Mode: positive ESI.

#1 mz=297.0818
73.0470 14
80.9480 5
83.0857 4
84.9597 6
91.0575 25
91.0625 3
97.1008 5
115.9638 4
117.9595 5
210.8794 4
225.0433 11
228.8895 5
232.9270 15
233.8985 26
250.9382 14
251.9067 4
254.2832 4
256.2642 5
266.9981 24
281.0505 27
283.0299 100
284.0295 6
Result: Reads as metal adduct ion. Estimated probability 0.72. Observed at 8.3 min.

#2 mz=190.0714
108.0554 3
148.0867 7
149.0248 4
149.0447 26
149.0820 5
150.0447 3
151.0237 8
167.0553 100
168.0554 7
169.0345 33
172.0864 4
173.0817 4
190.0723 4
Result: Reads as siloxane background ion. Estimated probability 0.95. Observed at 8.3 min.

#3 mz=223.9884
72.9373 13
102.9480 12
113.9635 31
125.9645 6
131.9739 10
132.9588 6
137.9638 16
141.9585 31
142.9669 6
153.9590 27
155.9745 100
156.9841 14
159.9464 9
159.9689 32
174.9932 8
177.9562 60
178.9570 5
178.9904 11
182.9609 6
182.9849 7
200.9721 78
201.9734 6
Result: Reads as inorganic or metal-containing ion. Estimated probability 0.80. Observed at 8.3 min.

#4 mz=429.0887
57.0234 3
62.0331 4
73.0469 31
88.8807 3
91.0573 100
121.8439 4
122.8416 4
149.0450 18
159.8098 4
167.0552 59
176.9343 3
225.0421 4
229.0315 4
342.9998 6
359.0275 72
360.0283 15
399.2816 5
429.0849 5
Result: Reads as siloxane background ion. Estimated probability 0.95. Observed at 8.3 min.

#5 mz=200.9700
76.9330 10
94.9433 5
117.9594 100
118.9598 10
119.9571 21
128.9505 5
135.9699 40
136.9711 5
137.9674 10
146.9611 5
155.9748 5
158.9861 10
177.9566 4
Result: Reads as inorganic or metal-containing ion. Estimated probability 0.80. Observed at 8.3 min.

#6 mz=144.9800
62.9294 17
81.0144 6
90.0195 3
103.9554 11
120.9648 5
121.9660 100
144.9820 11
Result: Reads as inorganic or metal-containing ion. A better scan would help confirm this. Estimated probability 0.74. Observed at 8.3 min.

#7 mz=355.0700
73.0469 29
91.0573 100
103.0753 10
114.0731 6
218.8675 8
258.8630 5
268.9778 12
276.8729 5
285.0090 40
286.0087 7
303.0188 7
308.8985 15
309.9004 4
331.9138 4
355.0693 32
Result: Reads as siloxane background ion. A better scan would help confirm this. Estimated probability 0.93. Observed at 8.3 min.

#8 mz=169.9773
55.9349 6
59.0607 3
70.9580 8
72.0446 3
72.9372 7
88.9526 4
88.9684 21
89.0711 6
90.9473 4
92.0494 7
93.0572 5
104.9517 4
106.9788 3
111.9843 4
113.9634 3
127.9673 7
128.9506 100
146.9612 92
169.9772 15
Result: Reads as inorganic or metal-containing ion. Estimated probability 0.80. Observed at 8.3 min.

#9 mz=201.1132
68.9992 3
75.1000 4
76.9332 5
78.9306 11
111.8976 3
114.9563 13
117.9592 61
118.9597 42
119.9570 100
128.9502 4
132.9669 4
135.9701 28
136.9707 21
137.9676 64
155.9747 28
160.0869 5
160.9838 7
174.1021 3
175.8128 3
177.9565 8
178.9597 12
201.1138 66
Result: Reads as inorganic or metal-containing ion. Estimated probability 0.80. Observed at 8.3 min.

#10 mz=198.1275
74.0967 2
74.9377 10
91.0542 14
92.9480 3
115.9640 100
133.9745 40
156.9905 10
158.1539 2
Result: Composition C14H16N+; not identified further. Some main peaks are unassigned, so the spectrum may be mixed. Observed at 8.3 min.

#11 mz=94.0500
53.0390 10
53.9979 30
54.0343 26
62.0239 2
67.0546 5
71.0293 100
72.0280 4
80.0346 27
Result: Unknown. Observed at 8.3 min.

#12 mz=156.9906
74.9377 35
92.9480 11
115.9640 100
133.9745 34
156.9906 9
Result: Reads as inorganic or metal-containing ion. Estimated probability 0.80. Observed at 8.4 min.

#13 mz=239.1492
57.0703 11 C4H9+ (C6H14O6 lost)
69.0699 6 C5H9+ (C5H14O6 lost)
71.0856 9 C5H11+ (C5H12O6 lost)
83.0855 7 C6H11+ (C4H12O6 lost)
89.0596 100 C4H9O2+ from *CCOCCO
91.0543 11 C7H7+ (C3H16O6 lost)
95.0852 6 C7H11+ (C3H12O6 lost)
109.1012 12 C8H13+ (C2H10O6 lost)
133.0861 39 C6H13O3+ from *CCOCCOCCO
190.0514 6
192.9112 14
210.9222 10
Result: Likely pentaethylene glycol, OCCOCCOCCOCCOCCO (C10H22O6, [M+H]+). Estimated probability 0.84. Observed at 8.4 min.
Candidates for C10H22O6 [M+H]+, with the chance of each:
pentaethylene glycol, OCCOCCOCCOCCOCCO 84%
none of these 16%

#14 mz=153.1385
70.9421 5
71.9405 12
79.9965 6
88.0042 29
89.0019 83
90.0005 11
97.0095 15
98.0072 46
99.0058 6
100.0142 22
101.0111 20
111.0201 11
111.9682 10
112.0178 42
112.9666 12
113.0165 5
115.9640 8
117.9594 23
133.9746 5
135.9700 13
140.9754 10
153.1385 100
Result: Tentative composition C9H17N2+. This ion alone may not settle the call. Some main peaks are unassigned, so the spectrum may be mixed. Observed at 8.4 min.

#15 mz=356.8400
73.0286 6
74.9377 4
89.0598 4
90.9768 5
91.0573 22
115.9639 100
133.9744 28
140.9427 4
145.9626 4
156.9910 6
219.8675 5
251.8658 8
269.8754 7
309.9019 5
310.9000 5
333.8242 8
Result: Reads as inorganic or metal-containing ion. Estimated probability 0.80. Observed at 8.4 min.

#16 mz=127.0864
58.0656 11 C3H8N+ (C3H3NO lost)
59.0608 67 C2H7N2+ (C4H4O lost)
68.0499 7 C4H6N+ (C2H5NO lost)
69.0338 32 C4H5O+ (C2H6N2 lost)
82.0652 3 C5H8N+ (CH3NO lost)
84.0097 13
84.0447 3
84.0557 7
84.9600 7
85.0396 18 C3H5N2O+ (C3H6 lost)
85.0512 4
85.0760 42 C4H9N2+ (C2H2O lost)
86.0350 4
86.0602 13 C4H8NO+ (C2H3N lost)
86.0795 4
86.9413 3
99.0919 10 C5H11N2+ (CO lost)
104.9519 8
109.0757 12 C6H9N2+ (H2O lost)
110.0600 8 C6H8NO+ (NH3 lost)
118.9672 2
127.0867 100 C6H11N2O+ precursor
Result: Tentatively 2,4-dimethyl-4,5-dihydro-1H-pyrimidin-6-one, CC1=NC(C)CC(=O)N1 (C6H10N2O, [M+H]+). Estimated probability 0.63. Observed at 8.4 min.
Candidates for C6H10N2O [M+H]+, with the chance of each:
2,4-dimethyl-4,5-dihydro-1H-pyrimidin-6-one, CC1=NC(C)CC(=O)N1 63%
2-methyl-1,4,5,6-tetrahydro-1,3-diazepin-7-one, CC1=NCCCC(=O)N1 4%
none of these 33%

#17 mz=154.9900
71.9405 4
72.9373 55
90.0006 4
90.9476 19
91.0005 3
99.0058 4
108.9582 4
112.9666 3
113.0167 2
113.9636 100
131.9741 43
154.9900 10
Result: Reads as inorganic or metal-containing ion. Estimated probability 0.80. Observed at 8.4 min.

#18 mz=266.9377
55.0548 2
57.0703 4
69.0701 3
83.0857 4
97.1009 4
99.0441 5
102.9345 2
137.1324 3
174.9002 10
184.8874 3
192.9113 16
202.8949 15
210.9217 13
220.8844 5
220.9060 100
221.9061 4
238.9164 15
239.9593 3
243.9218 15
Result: Reads as inorganic or metal-containing ion. Estimated probability 0.80. Observed at 8.4 min.

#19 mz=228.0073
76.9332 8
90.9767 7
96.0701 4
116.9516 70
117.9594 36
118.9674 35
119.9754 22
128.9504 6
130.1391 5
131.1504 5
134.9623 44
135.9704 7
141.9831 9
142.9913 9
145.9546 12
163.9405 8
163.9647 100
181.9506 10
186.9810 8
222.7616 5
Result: Reads as inorganic or metal-containing ion. Estimated probability 0.80. Observed at 8.4 min.

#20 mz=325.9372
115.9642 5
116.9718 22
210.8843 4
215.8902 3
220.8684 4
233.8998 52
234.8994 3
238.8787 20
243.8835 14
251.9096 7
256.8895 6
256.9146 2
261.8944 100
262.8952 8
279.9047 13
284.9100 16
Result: Reads as inorganic or metal-containing ion. Estimated probability 0.80. Observed at 8.5 min.

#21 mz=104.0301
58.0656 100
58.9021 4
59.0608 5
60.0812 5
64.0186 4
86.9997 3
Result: Unassigned. Observed at 8.5 min.

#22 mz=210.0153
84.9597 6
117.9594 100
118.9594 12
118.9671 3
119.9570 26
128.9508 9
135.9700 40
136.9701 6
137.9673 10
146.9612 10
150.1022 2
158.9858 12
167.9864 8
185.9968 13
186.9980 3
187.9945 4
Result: Reads as inorganic or metal-containing ion. Estimated probability 0.80. Observed at 8.5 min.

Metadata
Source given for the study: food fermentation metagenome
Mass spectrometer: Q Exactive
Preparation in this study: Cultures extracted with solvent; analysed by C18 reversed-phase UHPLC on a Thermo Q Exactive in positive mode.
Method: C18 RP-UHPLC positive, Q Exactive
Dataset: cheese cultures - Jan 2018
MassIVE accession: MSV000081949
